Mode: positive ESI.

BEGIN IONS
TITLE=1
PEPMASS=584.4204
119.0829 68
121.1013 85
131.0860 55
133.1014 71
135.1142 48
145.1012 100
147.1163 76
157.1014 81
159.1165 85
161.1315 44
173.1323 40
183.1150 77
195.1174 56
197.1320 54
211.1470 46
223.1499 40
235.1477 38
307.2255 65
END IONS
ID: Fragments with one fitting formula: 173.1323 C13H17+, 161.1315 C12H17+, 159.1165 C12H15+, 157.1014 C12H13+, 147.1163 C11H15+, 145.1012 C11H13+, 133.1014 C10H13+, 131.0860 C10H11+, 121.1013 C9H13+. RT = 12.0 min

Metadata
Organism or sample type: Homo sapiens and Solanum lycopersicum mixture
Acquired on: maXis
Study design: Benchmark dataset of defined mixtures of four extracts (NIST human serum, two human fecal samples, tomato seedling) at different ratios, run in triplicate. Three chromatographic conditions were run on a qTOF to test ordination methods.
Run details: serum percent: 0; material: mixture of human serum (NIST SRM 1950), human fecal extracts and tomato seedling extract; extract: 70/30 methanol/water, SPE Oasis HLB
Title: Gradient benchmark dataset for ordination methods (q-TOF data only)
